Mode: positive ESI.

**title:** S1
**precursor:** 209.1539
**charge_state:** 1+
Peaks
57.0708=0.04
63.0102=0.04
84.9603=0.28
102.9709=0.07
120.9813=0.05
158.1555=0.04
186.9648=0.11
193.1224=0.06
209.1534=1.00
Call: Ion formula probably C13H21O2+. This scan alone may not settle the call. RT = 5.1 min

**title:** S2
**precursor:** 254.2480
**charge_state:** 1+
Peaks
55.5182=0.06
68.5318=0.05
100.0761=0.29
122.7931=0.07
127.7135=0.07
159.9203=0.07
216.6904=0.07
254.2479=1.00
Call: The ion is C16H32NO+. This scan alone may not settle the call. RT = 5.1 min

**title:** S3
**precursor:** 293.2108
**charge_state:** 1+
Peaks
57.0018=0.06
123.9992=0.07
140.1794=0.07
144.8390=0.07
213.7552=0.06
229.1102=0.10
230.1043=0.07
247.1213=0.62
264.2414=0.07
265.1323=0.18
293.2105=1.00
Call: The ion is C18H29O3+. This scan alone may not settle the call. RT = 5.9 min

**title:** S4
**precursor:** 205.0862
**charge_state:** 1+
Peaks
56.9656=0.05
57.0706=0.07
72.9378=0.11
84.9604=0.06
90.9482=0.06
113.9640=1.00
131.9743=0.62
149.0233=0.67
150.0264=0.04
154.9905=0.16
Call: The ion is C12H13O3+. Much of the strong signal is not assigned to this ion. RT = 6.8 min

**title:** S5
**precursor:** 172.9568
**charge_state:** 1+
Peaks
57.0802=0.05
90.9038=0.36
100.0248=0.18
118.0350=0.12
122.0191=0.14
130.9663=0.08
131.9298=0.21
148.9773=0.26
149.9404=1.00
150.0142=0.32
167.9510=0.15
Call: Likely inorganic or metal-containing ion. Estimated probability 0.80. RT = 6.8 min

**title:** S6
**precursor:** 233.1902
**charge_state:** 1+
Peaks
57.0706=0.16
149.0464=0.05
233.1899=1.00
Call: Ion C16H25O+, likely [M+H]+ of C16H24O; structure open. This scan alone may not settle the call. Estimated probability 0.74. RT = 6.9 min.
Annotated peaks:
- 233.1899 C16H25O+ precursor
- 57.0706 C4H9+
Possible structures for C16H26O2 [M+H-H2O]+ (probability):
- CC(C)COC(Cc1ccccc1)OCC(C)C (0.10)
- none of these (0.90)

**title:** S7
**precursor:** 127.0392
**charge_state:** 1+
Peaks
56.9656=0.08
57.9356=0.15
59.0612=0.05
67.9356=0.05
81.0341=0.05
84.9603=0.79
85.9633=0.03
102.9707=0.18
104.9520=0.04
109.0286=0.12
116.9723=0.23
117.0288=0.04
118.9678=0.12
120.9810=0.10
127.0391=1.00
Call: Ion formula probably C6H7O3+. Much of the strong signal is not assigned to this ion. RT = 7.3 min

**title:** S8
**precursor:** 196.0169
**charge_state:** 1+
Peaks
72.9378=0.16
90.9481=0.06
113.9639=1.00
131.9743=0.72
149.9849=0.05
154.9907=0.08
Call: Likely inorganic or metal-containing ion. Estimated probability 0.80. RT = 7.6 min

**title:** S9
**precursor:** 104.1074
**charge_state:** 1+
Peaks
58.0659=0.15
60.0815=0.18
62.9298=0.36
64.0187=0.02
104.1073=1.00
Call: C5H14NO, seen as [M]+; assigned to Choline, C[N+](C)(C)CCO. RT = 9.0 min

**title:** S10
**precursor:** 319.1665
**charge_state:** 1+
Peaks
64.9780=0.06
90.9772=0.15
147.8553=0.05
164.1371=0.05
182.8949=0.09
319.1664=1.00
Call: Ion formula probably C18H19N6+. Another ion of the same compound would help confirm this. RT = 11.8 min

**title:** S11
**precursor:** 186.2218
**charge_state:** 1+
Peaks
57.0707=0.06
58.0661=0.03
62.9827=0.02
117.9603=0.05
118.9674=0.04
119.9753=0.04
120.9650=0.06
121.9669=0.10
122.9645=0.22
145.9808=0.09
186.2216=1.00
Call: Ion formula probably C12H28N+. RT = 11.8 min

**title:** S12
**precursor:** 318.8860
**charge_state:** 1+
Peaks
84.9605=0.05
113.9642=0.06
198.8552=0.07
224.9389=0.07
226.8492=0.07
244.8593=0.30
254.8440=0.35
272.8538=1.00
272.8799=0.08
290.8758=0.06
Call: Likely inorganic or metal-containing ion. Estimated probability 0.80. RT = 12.0 min

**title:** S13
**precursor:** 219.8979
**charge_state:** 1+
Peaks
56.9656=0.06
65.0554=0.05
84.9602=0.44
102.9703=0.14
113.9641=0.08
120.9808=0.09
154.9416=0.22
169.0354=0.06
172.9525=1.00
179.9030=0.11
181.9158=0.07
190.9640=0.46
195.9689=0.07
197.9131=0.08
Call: Likely inorganic or metal-containing ion. Estimated probability 0.80. RT = 12.1 min

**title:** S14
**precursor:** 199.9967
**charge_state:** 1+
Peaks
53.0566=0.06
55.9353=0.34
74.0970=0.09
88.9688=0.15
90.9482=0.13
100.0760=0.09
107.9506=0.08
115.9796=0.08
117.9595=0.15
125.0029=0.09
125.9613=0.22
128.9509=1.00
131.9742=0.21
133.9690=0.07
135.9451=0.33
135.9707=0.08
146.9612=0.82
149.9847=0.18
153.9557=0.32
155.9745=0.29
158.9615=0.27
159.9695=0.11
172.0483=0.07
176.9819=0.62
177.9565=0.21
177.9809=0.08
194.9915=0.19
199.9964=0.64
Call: Likely inorganic or metal-containing ion. Estimated probability 0.80. RT = 12.2 min

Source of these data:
MS platform: Q Exactive
Study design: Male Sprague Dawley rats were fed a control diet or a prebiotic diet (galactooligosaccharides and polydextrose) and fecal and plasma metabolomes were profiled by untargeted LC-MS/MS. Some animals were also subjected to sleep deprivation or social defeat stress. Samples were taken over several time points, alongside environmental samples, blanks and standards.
Sample metadata: extract: methanol-water methanol-water (1:1); run type: medium control; method: C18 reverse phase, positive mode, Q Exactive; strain: Sprague Dawley
Study: ONR Primary - Stool and Plasma
Repository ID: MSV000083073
